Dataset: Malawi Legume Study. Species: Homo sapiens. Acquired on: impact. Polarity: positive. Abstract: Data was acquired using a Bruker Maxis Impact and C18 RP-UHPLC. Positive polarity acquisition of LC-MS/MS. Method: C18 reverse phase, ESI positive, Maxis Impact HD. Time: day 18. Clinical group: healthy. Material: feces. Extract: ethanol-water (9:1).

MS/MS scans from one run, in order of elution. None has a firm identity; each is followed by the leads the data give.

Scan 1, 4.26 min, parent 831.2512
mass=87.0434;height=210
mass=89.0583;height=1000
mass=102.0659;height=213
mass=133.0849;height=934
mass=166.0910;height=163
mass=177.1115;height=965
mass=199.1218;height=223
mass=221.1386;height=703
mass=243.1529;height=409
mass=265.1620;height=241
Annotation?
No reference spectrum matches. No confident formula. Low-mass fragments fit 87.0434 C4H7O2+.

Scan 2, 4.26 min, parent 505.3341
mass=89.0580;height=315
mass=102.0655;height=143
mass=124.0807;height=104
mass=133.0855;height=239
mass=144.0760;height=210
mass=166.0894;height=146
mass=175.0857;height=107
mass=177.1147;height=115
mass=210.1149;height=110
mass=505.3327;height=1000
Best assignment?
Best ion formula, uncertain: C29H46NO6+. What was isolated is the M+1 isotope of that ion.

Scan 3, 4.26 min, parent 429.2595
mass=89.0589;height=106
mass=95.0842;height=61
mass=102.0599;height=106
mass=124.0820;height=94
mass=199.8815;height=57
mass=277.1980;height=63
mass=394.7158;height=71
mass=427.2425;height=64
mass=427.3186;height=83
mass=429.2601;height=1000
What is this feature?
Best ion formula, uncertain: C24H38NaO5+. A better scan would help confirm this.

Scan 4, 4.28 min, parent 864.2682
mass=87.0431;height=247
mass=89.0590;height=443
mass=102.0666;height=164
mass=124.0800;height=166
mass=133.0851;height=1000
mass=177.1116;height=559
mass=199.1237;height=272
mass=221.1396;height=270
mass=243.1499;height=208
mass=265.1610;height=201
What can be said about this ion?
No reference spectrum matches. No confident formula. Low-mass fragments fit 89.0590 C4H9O2+, 87.0431 C4H7O2+. Possible markers: 89.0590 (polyethylene glycol unit).

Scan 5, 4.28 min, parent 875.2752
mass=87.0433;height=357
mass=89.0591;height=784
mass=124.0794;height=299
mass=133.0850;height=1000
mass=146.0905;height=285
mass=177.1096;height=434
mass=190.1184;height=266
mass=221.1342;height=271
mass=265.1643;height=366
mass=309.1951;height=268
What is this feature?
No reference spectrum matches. No confident formula. Low-mass fragments fit 89.0591 C4H9O2+, 87.0433 C4H7O2+. Possible markers: 89.0591 (polyethylene glycol unit).

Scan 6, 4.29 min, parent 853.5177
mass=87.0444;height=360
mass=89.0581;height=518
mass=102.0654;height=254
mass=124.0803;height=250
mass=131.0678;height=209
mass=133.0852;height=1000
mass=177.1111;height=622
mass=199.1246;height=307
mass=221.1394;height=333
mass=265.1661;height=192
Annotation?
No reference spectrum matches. No confident formula. Low-mass fragments fit 102.0654 C3H8N3O+, 87.0444 C4H7O2+.

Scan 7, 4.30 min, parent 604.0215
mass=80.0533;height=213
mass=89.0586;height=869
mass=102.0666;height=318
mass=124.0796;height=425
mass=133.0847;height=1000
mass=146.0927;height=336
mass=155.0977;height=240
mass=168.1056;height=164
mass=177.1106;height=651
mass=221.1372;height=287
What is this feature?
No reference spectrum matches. No confident formula. Low-mass fragments fit 89.0586 C4H9O2+. Possible markers: 89.0586 (polyethylene glycol unit).

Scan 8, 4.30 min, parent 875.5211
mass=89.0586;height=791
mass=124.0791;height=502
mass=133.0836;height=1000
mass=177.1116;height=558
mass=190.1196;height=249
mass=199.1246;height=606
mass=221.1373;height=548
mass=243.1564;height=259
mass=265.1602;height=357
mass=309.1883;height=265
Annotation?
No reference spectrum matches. No confident formula. Low-mass fragments fit 89.0586 C4H9O2+. Possible markers: 89.0586 (polyethylene glycol unit).

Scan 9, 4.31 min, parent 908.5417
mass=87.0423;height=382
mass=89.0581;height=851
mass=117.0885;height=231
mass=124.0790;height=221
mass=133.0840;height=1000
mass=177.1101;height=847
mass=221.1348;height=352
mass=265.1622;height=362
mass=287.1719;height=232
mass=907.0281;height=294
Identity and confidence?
Best ion formula, uncertain: C48H78NO15+. A better scan would help confirm this. Much of the strong signal is not assigned to this ion.

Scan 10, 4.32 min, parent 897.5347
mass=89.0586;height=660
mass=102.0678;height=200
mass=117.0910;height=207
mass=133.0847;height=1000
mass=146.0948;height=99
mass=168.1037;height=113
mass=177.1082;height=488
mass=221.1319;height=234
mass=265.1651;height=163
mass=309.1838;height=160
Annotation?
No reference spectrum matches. No confident formula. Low-mass fragments fit 89.0586 C4H9O2+. Possible markers: 89.0586 (polyethylene glycol unit).

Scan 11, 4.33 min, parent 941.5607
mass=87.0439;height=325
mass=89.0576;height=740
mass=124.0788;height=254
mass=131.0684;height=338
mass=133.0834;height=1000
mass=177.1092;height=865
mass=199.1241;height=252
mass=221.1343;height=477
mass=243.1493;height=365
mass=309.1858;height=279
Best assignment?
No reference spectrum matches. No confident formula. Low-mass fragments fit 87.0439 C4H7O2+.

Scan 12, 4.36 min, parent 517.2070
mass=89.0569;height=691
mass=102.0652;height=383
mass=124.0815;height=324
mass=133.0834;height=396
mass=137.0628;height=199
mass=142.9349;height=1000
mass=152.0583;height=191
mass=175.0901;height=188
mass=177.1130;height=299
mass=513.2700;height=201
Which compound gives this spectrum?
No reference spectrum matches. No confident formula. Low-mass fragments fit 102.0652 C3H8N3O+.

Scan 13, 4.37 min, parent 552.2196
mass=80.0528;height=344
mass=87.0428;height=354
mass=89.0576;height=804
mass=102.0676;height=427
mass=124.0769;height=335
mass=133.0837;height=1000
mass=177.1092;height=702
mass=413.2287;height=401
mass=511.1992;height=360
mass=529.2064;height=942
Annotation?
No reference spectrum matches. No confident formula. Low-mass fragments fit 124.0769 C7H10NO+, 87.0428 C4H7O2+.

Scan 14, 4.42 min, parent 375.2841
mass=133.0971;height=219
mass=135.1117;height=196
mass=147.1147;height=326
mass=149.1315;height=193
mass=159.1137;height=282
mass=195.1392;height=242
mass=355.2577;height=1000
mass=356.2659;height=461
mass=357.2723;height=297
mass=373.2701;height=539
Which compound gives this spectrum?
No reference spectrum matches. Ranked ion formulas (unconfirmed): C19H39N2O5+, score 0.37. Mass differences fit H2O to 357.2723. Low-mass fragments fit 135.1117 C5H15N2O2+.

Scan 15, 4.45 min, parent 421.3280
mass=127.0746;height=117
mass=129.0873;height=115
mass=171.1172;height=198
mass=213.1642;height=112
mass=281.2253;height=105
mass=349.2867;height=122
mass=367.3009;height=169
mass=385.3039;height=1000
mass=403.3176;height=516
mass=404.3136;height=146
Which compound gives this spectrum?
The ion is C26H45O4+. A better scan would help confirm this.

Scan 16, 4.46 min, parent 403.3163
mass=149.1360;height=93
mass=157.1001;height=125 [C12H13+]
mass=213.1579;height=97
mass=253.1917;height=104
mass=257.1835;height=104
mass=349.2841;height=218 [C21H37N2O2+ (loss of 3 H2O)]
mass=367.2903;height=129
mass=385.3063;height=1000 [C21H41N2O4+ (loss of H2O)]
mass=386.3106;height=422
mass=403.3162;height=210 [C21H43N2O5+ precursor]
Best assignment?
Best ion formula, uncertain: C21H43N2O5+. A better scan would help confirm this. Confidence 0.72.

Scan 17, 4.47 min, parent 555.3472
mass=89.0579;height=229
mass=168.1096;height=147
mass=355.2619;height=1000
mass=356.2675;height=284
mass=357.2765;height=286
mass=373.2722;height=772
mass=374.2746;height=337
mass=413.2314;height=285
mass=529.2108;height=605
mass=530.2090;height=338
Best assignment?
Best ion formula, uncertain: C26H47N6O7+. This spectrum alone may not be enough to confirm it. Confidence 0.55.

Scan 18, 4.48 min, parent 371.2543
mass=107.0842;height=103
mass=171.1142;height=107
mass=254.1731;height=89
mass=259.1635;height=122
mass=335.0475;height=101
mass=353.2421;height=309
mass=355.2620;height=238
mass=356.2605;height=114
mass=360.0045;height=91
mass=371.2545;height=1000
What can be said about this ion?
Best ion formula, uncertain: C19H35N2O5+. A better scan would help confirm this.

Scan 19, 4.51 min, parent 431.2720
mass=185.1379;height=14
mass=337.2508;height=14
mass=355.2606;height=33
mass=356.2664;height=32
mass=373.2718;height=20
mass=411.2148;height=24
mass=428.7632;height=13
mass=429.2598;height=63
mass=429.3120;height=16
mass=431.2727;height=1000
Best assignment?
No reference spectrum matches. No confident formula.

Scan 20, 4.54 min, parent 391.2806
mass=119.0831;height=44
mass=133.0993;height=40
mass=147.1155;height=47
mass=159.1157;height=45
mass=213.1613;height=100
mass=337.2491;height=59
mass=355.2592;height=1000
mass=356.2624;height=235
mass=373.2713;height=233 [C22H38NaO3+ (loss of H2O)]
mass=391.2806;height=66 [C22H40NaO4+ precursor]
What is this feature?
Best ion formula, uncertain: C22H40NaO4+. A better scan would help confirm this. Confidence 0.69.

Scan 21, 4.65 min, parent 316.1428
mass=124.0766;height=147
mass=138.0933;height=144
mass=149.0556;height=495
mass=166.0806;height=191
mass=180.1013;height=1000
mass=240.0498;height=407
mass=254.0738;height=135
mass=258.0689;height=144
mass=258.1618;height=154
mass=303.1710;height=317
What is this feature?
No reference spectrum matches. No confident formula. Low-mass fragments fit 124.0766 C7H10NO+.

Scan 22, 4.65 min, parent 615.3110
mass=102.0655;height=146 [C3H8N3O+]
mass=177.1132;height=135
mass=180.0998;height=271 [C8H15NNaO2+]
mass=202.0807;height=448 [C5H13N3NaO4+]
mass=313.1522;height=451
mass=314.1531;height=172
mass=325.1504;height=364
mass=413.2318;height=278
mass=511.2010;height=221
mass=615.3154;height=1000
What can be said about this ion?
[M+Na]+ of C33H44N4O6; best candidate, uncertain: Urobilinogen, CCC1=C(C)C(Cc2[nH]c(Cc3[nH]c(CC4NC(=O)C(C)=C4CC)c(C)c3CCC(=O)O)c(CCC(=O)O)c2C)NC1=O. Class: Tetrapyrroles and derivatives. Confidence 0.58.
Ranked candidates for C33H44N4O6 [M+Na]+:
  58% Urobilinogen, CCC1=C(C)C(Cc2[nH]c(Cc3[nH]c(CC4NC(=O)C(C)=C4CC)c(C)c3CCC(=O)O)c(CCC(=O)O)c2C)NC1=O
  7% CCC1=C(C)C(Cc2[nH]c(Cc3[nH]c(CC4NC(=O)C(CC)=C4C)c(C)c3CCC(=O)O)c(CCC(=O)O)c2C)NC1=O
  35% other

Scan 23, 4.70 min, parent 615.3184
mass=146.0951;height=174 [C8H13NNa+]
mass=202.0840;height=974
mass=303.1668;height=194
mass=313.1489;height=829
mass=325.1507;height=264
mass=413.2389;height=264
mass=493.1909;height=281
mass=511.2073;height=555 [C30H32NaO6+]
mass=593.2504;height=190
mass=615.3140;height=1000 [C33H44N4NaO6+ precursor]
What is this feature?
Ion C33H44N4NaO6+, likely [M+Na]+ of C33H44N4O6; structure open. A better scan would help confirm this. Confidence 0.70.
Ranked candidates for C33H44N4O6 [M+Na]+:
  29% Urobilinogen, CCC1=C(C)C(Cc2[nH]c(Cc3[nH]c(CC4NC(=O)C(C)=C4CC)c(C)c3CCC(=O)O)c(CCC(=O)O)c2C)NC1=O
  71% other

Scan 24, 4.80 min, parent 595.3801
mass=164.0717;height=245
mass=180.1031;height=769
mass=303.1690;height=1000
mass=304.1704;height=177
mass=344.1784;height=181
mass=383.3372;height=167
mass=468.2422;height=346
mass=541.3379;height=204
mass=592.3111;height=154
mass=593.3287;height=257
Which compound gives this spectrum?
Best ion formula, uncertain: C33H55O9+. A better scan would help confirm this. Much of the strong signal is not assigned to this ion.

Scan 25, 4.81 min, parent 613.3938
mass=127.1112;height=223 [C8H15O+]
mass=201.1682;height=214
mass=365.3224;height=223
mass=383.3304;height=1000 [C27H43O+]
mass=384.3360;height=649
mass=401.3538;height=237
mass=493.1860;height=155
mass=511.2074;height=166
mass=559.3671;height=153 [C33H51O7+ (loss of 3 H2O)]
mass=577.3810;height=148
What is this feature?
Ion C33H57O10+, likely [M+H]+ of C33H56O10; structure open. A better scan would help confirm this. Confidence 0.73.
Ranked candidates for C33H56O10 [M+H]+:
  18% cholestane-3,7,12,25-tetrol-3-glucuronide, CC(CCCC(C)(C)O)C1CCC2C3C(O)CC4CC(OC5OC(C(=O)O)C(O)C(O)C5O)CCC4(C)C3CC(O)C12C
  3% CC(CO)CCCC(C)C1CCC2C3C(O)CC4CC(OC5OC(C(=O)O)C(O)C(O)C5O)CCC4(C)C3CC(O)C12C (in silico)
  79% other

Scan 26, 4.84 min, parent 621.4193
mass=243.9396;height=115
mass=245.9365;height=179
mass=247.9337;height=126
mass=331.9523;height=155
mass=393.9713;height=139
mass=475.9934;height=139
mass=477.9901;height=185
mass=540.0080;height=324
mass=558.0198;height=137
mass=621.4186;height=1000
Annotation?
The ion is C30H62NaO11+. This ion alone may not settle the call. Much of the strong signal is not assigned to this ion.

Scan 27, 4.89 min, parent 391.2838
mass=145.0997;height=65
mass=159.1179;height=66 [C12H15+]
mass=199.1474;height=76 [C15H19+]
mass=319.2448;height=97 [C24H31+ (loss of H8O4)]
mass=337.2525;height=381 [C24H33O+ (loss of 3 H2O)]
mass=338.2589;height=74
mass=355.2635;height=1000 [C24H35O2+ (loss of 2 H2O)]
mass=356.2674;height=260
mass=373.2734;height=773 [C24H37O3+ (loss of H2O)]
mass=374.2766;height=208
What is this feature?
[M+H]+ of C24H38O4; best candidate, uncertain: 12-Ketolithocholic acid, CC(CCC(=O)O)C1CCC2C3CCC4CC(O)CCC4(C)C3CC(=O)C12C. Class: Steroids and steroid derivatives. Confidence 0.57.
Ranked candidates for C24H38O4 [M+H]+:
  57% 12-Ketolithocholic acid, CC(CCC(=O)O)C1CCC2C3CCC4CC(O)CCC4(C)C3CC(=O)C12C
  7% CC(CCC(=O)O)C1CCC2C3CCC4CCCCC4(C)C3C(=O)C(O)C12C
  4% 3beta-Hydroxy-11-oxo-5beta-cholan-24-oic Acid, CC(CCC(=O)O)C1CCC2C3CCC4CC(O)CCC4(C)C3C(=O)CC12C
  4% 3a,7k-chenodeoxy-cholic-acid, CC(CCC(=O)O)C1CCC2C3C(=O)CC4CC(O)CCC4(C)C3CCC12C
  4% 7beta-Hydroxy-12-oxo-5beta-cholan-24-oic Acid, CC(CCC(=O)O)C1CCC2C3C(O)CC4CCCCC4(C)C3CC(=O)C12C
  24% other

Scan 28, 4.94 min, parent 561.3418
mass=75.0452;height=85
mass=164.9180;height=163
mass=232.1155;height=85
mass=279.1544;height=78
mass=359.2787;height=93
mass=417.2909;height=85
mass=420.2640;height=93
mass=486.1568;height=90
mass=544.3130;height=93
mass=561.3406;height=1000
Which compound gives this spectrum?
Best ion formula, uncertain: C30H50NaO8+. This ion alone may not settle the call.

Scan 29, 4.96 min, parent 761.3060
mass=241.1404;height=122 [C8H21N2O6+]
mass=298.1288;height=72 [C14H20NO6+]
mass=299.1109;height=76
mass=299.1404;height=414 [C17H19N2O3+]
mass=300.1347;height=70 [C16H18N3O3+]
mass=457.1900;height=83
mass=475.1687;height=1000
mass=476.1736;height=236
mass=502.2563;height=81
mass=759.2861;height=122
What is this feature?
Ion C39H45N4O12+, likely [M+H]+ of C39H44N4O12; structure open. A better scan would help confirm this. Confidence 0.74.
Ranked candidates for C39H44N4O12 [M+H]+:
  25% Bilirubin glucuronide, C=CC1=C(C)C(=Cc2[nH]c(Cc3[nH]c(C=C4NC(=O)C(C)=C4C=C)c(C)c3CCC(=O)O)c(CCC(=O)OC3OC(C(=O)O)C(O)C(O)C3O)c2C)NC1=O
  11% mono(glucosyluronic acid)bilirubin, C=CC1=C(C)C(=Cc2[nH]c(Cc3[nH]c(C=C4NC(=O)C(C)=C4C=C)c(C)c3CCC(=O)OC3OC(C(=O)O)C(O)C(O)C3O)c(CCC(=O)O)c2C)NC1=O
  5% C=CC1=C(C)C(=Cc2[nH]c(Cc3[nH]c(C=C4NC(=O)C(C)=C4C=C)c(C)c3CCC(=O)O)c(CCC(=O)OC3C(O)OC(C(=O)O)C(O)C3O)c2C)NC1=O
  3% C=CC1=C(C)C(=Cc2[nH]c(Cc3[nH]c(C=C4NC(=O)C(C)=C4C=C)c(C)c3CCC(=O)OC3C(O)C(O)OC(C(=O)O)C3O)c(CCC(=O)O)c2C)NC1=O
  3% C=CC1=C(C)C(=CC2=NC(Cc3[nH]c(C=C4NC(=O)C(C)=C4C=C)c(C)c3CCC(=O)OC3OC(C(=O)O)C(O)C(O)C3O)C(CCC(=O)O)=C2C)NC1=O
  53% other

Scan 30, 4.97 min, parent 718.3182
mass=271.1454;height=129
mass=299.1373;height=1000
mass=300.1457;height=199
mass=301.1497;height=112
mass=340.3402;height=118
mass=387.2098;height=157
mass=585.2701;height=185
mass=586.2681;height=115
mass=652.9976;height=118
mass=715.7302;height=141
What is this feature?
Best ion formula, uncertain: C38H45N4O10+. What was isolated is the M+1 isotope of that ion. Confidence 0.60.

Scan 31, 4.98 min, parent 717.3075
mass=179.1880;height=56
mass=299.1387;height=1000 [C17H19N2O3+]
mass=300.1411;height=137
mass=369.1742;height=56
mass=431.1809;height=286
mass=526.6839;height=54
mass=585.2687;height=152
mass=626.0878;height=59
mass=630.3577;height=69
mass=640.3163;height=61
Annotation?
Best ion formula, uncertain: C38H45N4O10+. A better scan would help confirm this. Confidence 0.71.
Ranked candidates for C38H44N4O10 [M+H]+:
  25% C=CC1=C(C)C(=Cc2[nH]c(Cc3[nH]c(C=C4NC(=O)C(C)=C4C=C)c(C)c3CCC(=O)O)c(CCC(=O)OC3OCC(O)C(O)C3O)c2C)NC1=O
  75% other

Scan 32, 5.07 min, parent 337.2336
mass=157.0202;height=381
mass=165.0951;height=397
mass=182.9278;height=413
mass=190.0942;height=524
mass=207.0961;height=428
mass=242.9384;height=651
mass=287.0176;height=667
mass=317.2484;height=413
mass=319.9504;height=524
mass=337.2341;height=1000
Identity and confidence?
Best ion formula, uncertain: C18H34NaO4+. This ion alone may not settle the call.

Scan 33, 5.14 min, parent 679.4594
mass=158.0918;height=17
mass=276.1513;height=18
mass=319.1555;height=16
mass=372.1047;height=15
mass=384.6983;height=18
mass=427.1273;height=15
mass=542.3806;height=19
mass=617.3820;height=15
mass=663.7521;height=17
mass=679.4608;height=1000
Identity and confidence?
Best ion formula, uncertain: C33H68NaO12+. This ion alone may not settle the call.

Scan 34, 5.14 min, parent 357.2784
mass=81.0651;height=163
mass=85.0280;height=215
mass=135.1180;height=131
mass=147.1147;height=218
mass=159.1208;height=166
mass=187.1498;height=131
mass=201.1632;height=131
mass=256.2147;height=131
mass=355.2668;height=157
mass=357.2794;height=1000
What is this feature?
Best ion formula, uncertain: C24H37O2+.
